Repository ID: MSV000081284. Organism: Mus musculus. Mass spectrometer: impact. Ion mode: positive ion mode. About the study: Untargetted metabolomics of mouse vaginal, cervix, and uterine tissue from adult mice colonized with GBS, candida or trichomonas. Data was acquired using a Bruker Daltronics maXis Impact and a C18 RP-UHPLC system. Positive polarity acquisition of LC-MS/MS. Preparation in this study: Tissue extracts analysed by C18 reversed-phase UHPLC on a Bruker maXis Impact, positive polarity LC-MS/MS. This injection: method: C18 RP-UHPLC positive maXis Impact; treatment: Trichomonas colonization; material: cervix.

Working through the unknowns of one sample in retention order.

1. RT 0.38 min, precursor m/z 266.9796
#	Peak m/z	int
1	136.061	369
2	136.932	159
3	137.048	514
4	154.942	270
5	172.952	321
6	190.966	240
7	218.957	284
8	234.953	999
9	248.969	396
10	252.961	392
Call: Reads as inorganic or metal-containing ion. (p = 0.80)

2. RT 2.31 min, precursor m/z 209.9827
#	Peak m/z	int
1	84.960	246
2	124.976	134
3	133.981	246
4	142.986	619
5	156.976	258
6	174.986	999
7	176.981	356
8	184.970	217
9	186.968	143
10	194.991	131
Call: Reads as inorganic or metal-containing ion. (p = 0.80)

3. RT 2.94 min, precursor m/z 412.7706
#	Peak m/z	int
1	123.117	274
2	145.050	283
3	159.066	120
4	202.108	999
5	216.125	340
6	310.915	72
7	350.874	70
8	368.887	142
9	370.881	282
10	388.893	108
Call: By mass alone: 123.117 C9H15+. No formula scored well. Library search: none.

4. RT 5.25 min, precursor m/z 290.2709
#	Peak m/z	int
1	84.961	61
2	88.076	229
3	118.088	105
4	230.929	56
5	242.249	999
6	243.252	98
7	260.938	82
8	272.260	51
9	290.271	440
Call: Tentative composition C16H36NO3+. (p = 0.50).
Assigned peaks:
- 290.271: C16H36NO3+ (precursor)
- 272.260: C16H34NO2+ (H2O lost)
- 242.249: C15H32NO+ (CH4O2 lost)
- 118.088: C5H12NO2+
- 88.076: C4H10NO+
Possible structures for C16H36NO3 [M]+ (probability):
- dodecyl-hydroxy-bis(2-hydroxyethyl)azanium, CCCCCCCCCCCC[N+](O)(CCO)CCO (43%)
- not listed (57%)
